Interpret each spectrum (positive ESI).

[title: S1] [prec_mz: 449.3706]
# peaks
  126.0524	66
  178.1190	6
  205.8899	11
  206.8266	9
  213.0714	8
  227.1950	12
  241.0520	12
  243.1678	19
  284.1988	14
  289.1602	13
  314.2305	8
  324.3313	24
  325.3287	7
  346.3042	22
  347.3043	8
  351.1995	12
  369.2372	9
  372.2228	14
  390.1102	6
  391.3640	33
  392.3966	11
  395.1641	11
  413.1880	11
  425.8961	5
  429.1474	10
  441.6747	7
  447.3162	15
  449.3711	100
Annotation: Best ion formula, uncertain: C25H50N2NaO3+. This scan alone may not settle the call. Retention 6.7 min.

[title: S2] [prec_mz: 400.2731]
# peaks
  89.0586	18 <C4H9O2+>
  104.9610	5
  107.0701	98 <C4H11O3+>
  109.0765	5
  113.1327	5 <C8H17+>
  122.0210	6
  125.0058	5 <C6H5OS+>
  141.1622	4 <C10H21+>
  169.9113	4
  187.0282	28 <C4H11O6S+>
  188.0356	6
  189.0265	7
  205.0350	7
  205.0635	7
  243.8192	6
  296.2925	14
  297.2892	4
  298.2600	6
  301.9553	5
  303.2882	100 <C18H39O3+ (H3NO3S lost)>
  304.2883	18
  304.3257	5
  306.3430	5
  320.3179	14
  383.2421	31
  383.2709	10
  384.2515	6
  385.2514	6
Annotation: C18H42NO6S+; most likely C18H38O6S as [M+NH4]+. No structure assigned. Class: Organic sulfuric acids and derivatives. Retention 6.7 min.
Ranked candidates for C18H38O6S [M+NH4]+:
  2-(2-tetradecoxyethoxy)ethyl hydrogen sulfate, CCCCCCCCCCCCCCOCCOCCOS(=O)(=O)O: 51%
  none of these: 49%

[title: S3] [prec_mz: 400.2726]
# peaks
  99.1178	9 <C7H15+>
  106.9705	6
  106.9952	4
  107.0705	99 <C4H11O3+>
  108.0713	6
  111.1160	4 <C8H15+>
  113.1326	4 <C8H17+>
  125.0813	6
  128.8964	5
  141.1621	4
  142.1701	4
  144.9953	5 <C5H5O3S+>
  155.0899	6 <C9H15S+>
  155.1790	4 <C11H23+>
  187.0283	33 <C4H11O6S+>
  197.2209	10
  205.0376	5
  215.0840	5
  270.0095	4
  296.2955	7
  297.2958	7
  303.2899	100 <C18H39O3+ (H3NO3S lost)>
  304.2904	36
  305.2935	5
  320.3152	9
  383.2456	15 <C18H39O6S+ (NH3 lost)>
  384.2473	6
  385.2406	4
Annotation: C18H42NO6S+; most likely C18H38O6S as [M+NH4]+. No structure assigned. Class: Organic sulfuric acids and derivatives. Retention 6.7 min.
Ranked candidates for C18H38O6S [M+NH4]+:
  2-(2-tetradecoxyethoxy)ethyl hydrogen sulfate, CCCCCCCCCCCCCCOCCOCCOS(=O)(=O)O: 51%
  none of these: 49%

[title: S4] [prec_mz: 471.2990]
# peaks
  89.0590	5 <C4H9O2+>
  107.0716	3
  133.0847	11 <C6H13O3+>
  177.1108	5 <C8H17O4+>
  195.1238	15 <C8H19O5+>
  285.2753	4
  391.3433	100 <C22H47O5+ (SO3 lost)>
  392.3440	18
Annotation: Tentatively CCCCCCCCCCCCCCOCCOCCOCCOCCOS(=O)(=O)O or a related isomer (C22H46O8S, [M+H]+). Retention 7.0 min.
Ranked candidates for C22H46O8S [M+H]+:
  CCCCCCCCCCCCCCOCCOCCOCCOCCOS(=O)(=O)O: 70%
  none of these: 30%

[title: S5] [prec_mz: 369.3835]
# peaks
  144.9393	5
  148.8483	3
  173.1214	3
  211.2441	4
  240.2747	4
  242.1365	7
  243.1398	6
  253.1225	4
  267.2791	5 <C17H35N2+ (C6H14O lost)>
  268.2596	4
  273.2763	6
  285.1613	5
  290.3028	6
  323.9316	3
  324.3259	79 <C21H42NO+ (C2H7N lost)>
  325.3297	26
  326.3289	7
  335.6608	4
  355.0322	3
  357.7267	4
  365.7880	2
  367.1881	4
  369.3824	100 <precursor>
Annotation: Best ion formula, uncertain: C23H49N2O+. This scan alone may not settle the call. Retention 7.0 min.
Ranked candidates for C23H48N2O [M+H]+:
  Stearamidopropyl dimethylamine, CCCCCCCCCCCCCCCCCC(=O)NCCCN(C)C: 22%
  N-[3-(dimethylamino)propyl]-16-methylheptadecanamide, CC(C)CCCCCCCCCCCCCCC(=O)NCCCN(C)C: 11%
  none of these: 67%

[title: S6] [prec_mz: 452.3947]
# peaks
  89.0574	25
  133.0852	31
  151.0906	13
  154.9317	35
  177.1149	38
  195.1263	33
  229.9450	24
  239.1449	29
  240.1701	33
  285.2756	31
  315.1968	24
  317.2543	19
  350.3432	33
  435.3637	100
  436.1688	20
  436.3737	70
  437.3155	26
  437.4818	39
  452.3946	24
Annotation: Best ion formula, uncertain: C24H54NO6+. Retention 7.0 min.

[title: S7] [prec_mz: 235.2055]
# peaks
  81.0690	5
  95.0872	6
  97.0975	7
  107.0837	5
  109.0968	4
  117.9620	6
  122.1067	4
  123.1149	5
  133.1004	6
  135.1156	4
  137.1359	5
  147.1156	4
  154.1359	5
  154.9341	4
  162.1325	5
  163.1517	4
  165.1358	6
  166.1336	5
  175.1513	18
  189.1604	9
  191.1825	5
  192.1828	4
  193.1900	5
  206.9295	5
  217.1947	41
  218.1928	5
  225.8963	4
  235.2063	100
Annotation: Ion formula C16H27O+; adduct and structure open. Retention 7.1 min.

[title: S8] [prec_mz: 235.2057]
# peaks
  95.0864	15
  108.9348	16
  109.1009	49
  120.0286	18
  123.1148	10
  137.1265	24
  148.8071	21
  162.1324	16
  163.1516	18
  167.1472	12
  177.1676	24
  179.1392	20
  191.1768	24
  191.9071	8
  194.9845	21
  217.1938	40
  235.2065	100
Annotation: Best ion formula, uncertain: C16H27O+. Retention 7.1 min.

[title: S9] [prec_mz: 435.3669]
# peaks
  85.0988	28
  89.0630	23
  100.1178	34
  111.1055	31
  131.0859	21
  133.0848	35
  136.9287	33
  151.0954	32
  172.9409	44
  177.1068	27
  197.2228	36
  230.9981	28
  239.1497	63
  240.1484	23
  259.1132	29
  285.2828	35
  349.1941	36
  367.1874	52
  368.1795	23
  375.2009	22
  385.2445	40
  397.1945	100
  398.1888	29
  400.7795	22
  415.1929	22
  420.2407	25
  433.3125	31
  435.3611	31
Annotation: Best ion formula, uncertain: C24H51O6+. This scan alone may not settle the call. Much of the strong signal is not assigned to this ion. Retention 7.1 min.

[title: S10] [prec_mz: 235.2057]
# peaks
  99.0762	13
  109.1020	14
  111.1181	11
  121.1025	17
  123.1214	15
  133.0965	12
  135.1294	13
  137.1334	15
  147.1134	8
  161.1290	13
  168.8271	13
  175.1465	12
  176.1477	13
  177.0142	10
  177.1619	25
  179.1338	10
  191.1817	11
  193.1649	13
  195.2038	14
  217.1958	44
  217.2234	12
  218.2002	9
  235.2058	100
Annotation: Best ion formula, uncertain: C16H27O+. Retention 7.2 min.

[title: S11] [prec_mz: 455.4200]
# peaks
  151.0986	7
  221.1469	5
  227.2399	9
  257.1459	5
  261.9339	9
  289.1704	6
  306.9329	7
  351.2033	9
  351.3635	8 <C24H47O+ (C3H8N2O2 lost)>
  352.3564	100 <C23H46NO+ (C4H9NO2 lost)>
  352.4093	10
  353.1395	5
  353.3619	68
  353.9806	6
  354.3671	8
  355.3583	5 <C23H47O2+ (C4H8N2O lost)>
  361.3391	12 <C20H45N2O3+ (C7H10 lost)>
  371.7780	5
  378.3578	10
  382.2773	6
  395.1800	7
  402.7961	5
  413.2163	5
  423.2049	8
  435.3181	9
  436.2103	5
  437.8020	6
  455.4254	24 <precursor>
Annotation: Best ion formula, uncertain: C27H55N2O3+. This scan alone may not settle the call. Retention 7.4 min.
Ranked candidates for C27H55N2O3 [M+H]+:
  carboxymethyl-[3-(icosanoylamino)propyl]-dimethylazanium, CCCCCCCCCCCCCCCCCCCC(=O)NCCC[N+](C)(C)CC(=O)O: 28%
  none of these: 72%

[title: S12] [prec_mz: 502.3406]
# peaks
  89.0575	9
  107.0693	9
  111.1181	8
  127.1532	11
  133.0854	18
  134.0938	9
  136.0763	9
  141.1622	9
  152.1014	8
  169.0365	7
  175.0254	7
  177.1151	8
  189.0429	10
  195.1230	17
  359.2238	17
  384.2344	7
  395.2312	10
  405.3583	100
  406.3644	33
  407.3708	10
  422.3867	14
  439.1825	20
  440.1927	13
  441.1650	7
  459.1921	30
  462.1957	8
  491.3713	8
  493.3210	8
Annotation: Best ion formula, uncertain: C23H52NO8S+. This spectrum alone may not be enough to confirm it. Retention 7.4 min.

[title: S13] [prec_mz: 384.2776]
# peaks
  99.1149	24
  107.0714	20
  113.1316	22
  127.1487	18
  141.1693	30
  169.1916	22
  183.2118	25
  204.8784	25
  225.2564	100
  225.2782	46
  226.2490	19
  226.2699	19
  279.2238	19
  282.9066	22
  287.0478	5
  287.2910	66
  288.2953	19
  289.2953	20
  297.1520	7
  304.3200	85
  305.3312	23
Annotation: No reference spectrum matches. No confident formula. Losses from the precursor: SO3 to 304.3200. Low-mass fragments fit 127.1487 C9H19+, 113.1316 C8H17+. Retention 7.4 min.

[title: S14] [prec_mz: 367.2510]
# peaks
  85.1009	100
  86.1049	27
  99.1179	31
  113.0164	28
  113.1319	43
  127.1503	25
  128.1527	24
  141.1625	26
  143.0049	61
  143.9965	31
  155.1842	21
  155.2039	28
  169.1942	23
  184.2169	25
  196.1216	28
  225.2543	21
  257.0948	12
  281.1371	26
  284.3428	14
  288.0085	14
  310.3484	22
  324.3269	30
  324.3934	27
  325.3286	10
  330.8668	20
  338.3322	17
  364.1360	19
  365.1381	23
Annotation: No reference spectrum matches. No confident formula. Low-mass fragments fit 169.1942 C12H25+, 141.1625 C10H21+, 113.1319 C8H17+, 99.1179 C7H15+, 85.1009 C6H13+. Retention 7.5 min.

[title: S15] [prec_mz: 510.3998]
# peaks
  85.1006	3 <C6H13+>
  87.0438	49 <C4H7O2+>
  88.0481	8
  89.0601	4 <C4H9O2+>
  127.1509	3
  131.0709	3 <C6H11O3+>
  133.0830	3
  134.0843	3
  162.9993	3
  175.0979	3 <C8H15O4+>
  177.1094	6
  177.1128	5 <C8H17O4+>
  210.0756	3
  219.1226	5 <C10H19O5+>
  257.2492	4 <C16H33O2+>
  281.1304	3
  301.2722	6 <C18H37O3+>
  326.1933	5
  326.2436	3
  363.3094	3 <C20H43O5+ (C6H13NO3 lost)>
  420.3509	4
  443.1924	3
  493.3775	4 <C26H53O8+ (NH3 lost)>
  493.4185	4
  493.5594	3
  494.3719	3 <C25H52NO8+ (CH4 lost)>
  497.6576	2
  510.4004	100 <precursor>
Annotation: Best ion formula, uncertain: C26H56NO8+. This spectrum alone may not be enough to confirm it. Retention 7.5 min.
Ranked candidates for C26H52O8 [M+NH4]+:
  CCCCCCCCCCCCOCCOCCOCCOCCOCCOCCOC(C)=O: 29%
  none of these: 71%

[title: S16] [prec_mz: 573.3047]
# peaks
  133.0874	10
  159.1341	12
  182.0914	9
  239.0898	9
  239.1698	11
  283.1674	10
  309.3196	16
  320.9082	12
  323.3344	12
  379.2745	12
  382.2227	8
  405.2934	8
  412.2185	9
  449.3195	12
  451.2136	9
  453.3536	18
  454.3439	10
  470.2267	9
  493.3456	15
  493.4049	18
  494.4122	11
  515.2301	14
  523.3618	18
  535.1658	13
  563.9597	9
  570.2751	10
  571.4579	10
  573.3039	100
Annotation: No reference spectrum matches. No confident formula. Losses from the precursor: SO3 to 493.3456. Retention 7.5 min.

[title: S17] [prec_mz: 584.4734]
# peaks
  89.0589	25 <C4H9O2+>
  97.1024	9 <C7H13+>
  111.1167	5 <C8H15+>
  117.0912	9 <C6H13O2+>
  126.1419	5
  127.1455	8
  133.0871	41 <C6H13O3+>
  134.0880	6
  136.0531	5
  155.1819	5
  177.1127	22 <C8H17O4+>
  179.1206	5
  197.2253	5 <C14H29+>
  242.2601	6
  243.1646	6
  285.2791	14 <C18H37O2+>
  329.3120	5
  371.2265	5 <C16H35O9+>
  374.3274	6
  411.2198	6
  436.3678	5
  437.7643	5
  567.3308	6
  567.3640	6
  567.4455	45 <C30H63O9+ (NH3 lost)>
  568.4510	25
  569.4395	7
  584.4735	100 <precursor>
Annotation: Tentatively CCCCCCCCCCCCCCOCCOCCOCCOCCOCCOCCOCCOCCO or a related isomer (C30H62O9, [M+NH4]+). Retention 7.6 min.
Ranked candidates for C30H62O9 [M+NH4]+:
  CCCCCCCCCCCCCCOCCOCCOCCOCCOCCOCCOCCOCCO: 69%
  none of these: 31%

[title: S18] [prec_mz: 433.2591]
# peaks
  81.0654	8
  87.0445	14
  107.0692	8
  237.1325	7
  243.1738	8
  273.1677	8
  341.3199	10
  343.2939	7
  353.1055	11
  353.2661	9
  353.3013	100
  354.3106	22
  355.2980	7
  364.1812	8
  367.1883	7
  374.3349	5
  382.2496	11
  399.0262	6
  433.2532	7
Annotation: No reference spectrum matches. No confident formula. Losses from the precursor: SO3 to 353.3013. Low-mass fragments fit 107.0692 C4H11O3+, 87.0445 C4H7O2+. Retention 7.8 min.

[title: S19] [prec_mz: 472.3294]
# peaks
  107.0672	13
  116.8504	6
  133.0850	28 <C6H13O3+>
  143.0770	8
  151.0961	35 <C6H15O4+>
  195.1316	4
  245.1027	9
  307.1206	7
  347.2982	4
  351.2066	8
  373.3125	4
  374.8813	4
  375.3479	100 <C22H47O4+ (H3NO3S lost)>
  376.3514	32
  376.8855	6
  377.1209	5
  377.3532	6
  377.4144	5
  378.8176	6
  380.9060	7
  392.3730	13
  393.3677	6
  394.3817	7
  404.8931	5
  432.8242	6
  441.3025	7
  456.2992	5 <C21H46NO7S+ (CH4 lost)>
  472.3248	11 <precursor>
Annotation: Best ion formula, uncertain: C22H50NO7S+. This ion alone may not settle the call. Retention 7.8 min.

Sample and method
Organism listed for the study: Homo sapiens
MS platform: maXis
Study design: Personal beauty products brought in by volunteers were analysed by LC-MS/MS to catalogue ingredients that later appear on skin. The products were sampled before the study (T0) and when volunteers returned to their normal routine (weeks 7-9). Each run is one product from one volunteer.
Sample metadata: material: personal beauty product; method: UPLC-Q-TOF maXis positive mode
Project: Personal Beauty products used during T0 and T7-T9
Accession: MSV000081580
